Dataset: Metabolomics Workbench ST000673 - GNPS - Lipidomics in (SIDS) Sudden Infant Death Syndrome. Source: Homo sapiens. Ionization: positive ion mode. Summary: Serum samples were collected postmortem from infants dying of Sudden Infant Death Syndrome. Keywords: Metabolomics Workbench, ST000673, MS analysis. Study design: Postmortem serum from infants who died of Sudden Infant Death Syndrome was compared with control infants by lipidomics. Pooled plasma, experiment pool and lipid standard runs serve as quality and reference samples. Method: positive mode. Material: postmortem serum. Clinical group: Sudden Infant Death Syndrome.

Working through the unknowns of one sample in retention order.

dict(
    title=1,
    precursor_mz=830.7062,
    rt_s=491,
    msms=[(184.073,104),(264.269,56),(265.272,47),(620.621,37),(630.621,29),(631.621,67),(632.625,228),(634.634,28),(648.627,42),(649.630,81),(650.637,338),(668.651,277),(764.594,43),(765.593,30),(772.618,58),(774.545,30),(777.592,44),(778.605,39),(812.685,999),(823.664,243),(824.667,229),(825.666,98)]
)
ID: Ion formula C48H96NO9+; adduct and structure open.

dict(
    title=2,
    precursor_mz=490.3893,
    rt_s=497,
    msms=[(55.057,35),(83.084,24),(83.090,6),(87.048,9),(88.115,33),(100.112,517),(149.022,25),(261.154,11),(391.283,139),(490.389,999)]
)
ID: Likely formula C30H51NO4 ([M+H]+, ion C30H52NO4+).
Peak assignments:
100.112 C6H14N+
391.283 C24H39O4+
490.389 C30H52NO4+ precursor

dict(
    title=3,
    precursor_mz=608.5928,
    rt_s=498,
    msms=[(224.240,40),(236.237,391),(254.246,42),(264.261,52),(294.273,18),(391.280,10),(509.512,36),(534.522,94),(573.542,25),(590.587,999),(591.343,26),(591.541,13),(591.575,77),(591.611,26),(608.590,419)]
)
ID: A weak lead: Cer 39:1;O2, C39H77NO3, [M+H]+.
Peak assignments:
236.237 C16H30N+
534.522 C35H68NO2+
590.587 C39H76NO2+
591.575 C39H75O3+

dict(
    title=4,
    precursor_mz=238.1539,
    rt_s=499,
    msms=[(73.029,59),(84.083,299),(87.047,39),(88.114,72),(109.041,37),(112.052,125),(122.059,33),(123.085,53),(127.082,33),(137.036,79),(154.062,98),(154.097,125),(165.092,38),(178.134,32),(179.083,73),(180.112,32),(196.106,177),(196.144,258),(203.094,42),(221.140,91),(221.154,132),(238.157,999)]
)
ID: Losses from the precursor: C2H2O to 196.144, C3H6 to 196.106, C2H4O2 to 178.134. Small ions: 73.029 C3H5O2+.

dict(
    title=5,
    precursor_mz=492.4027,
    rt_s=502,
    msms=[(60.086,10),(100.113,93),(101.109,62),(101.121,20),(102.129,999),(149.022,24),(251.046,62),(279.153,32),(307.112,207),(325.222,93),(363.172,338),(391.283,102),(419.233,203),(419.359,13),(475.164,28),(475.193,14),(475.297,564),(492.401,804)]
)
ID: Small ions: 102.129 C6H16N+, 100.113 C6H14N+.

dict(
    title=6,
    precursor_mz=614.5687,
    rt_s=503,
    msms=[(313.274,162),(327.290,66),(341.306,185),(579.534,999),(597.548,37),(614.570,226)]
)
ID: Likely formula C37H72O5 ([M+NH4]+, ion C37H76NO5+). Likely class: Glycerolipids.
Peak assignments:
313.274 C19H37O3+
327.290 C20H39O3+
341.306 C21H41O3+
579.534 C37H71O4+
614.570 C37H76NO5+ precursor

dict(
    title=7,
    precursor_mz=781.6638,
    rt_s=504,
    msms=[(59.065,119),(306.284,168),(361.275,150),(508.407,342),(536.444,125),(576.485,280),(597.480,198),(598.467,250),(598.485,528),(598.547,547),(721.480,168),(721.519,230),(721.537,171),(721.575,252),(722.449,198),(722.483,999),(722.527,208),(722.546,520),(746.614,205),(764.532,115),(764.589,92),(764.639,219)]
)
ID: Tentative composition C46H89N2O7+. This ion alone may not settle the call.

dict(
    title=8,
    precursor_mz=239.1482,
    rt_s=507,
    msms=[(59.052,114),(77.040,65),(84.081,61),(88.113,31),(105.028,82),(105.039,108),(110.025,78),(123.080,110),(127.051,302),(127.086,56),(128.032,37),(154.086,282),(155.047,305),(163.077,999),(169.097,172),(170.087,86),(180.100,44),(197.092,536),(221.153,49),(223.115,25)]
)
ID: Small ions: 84.081 C5H10N+.
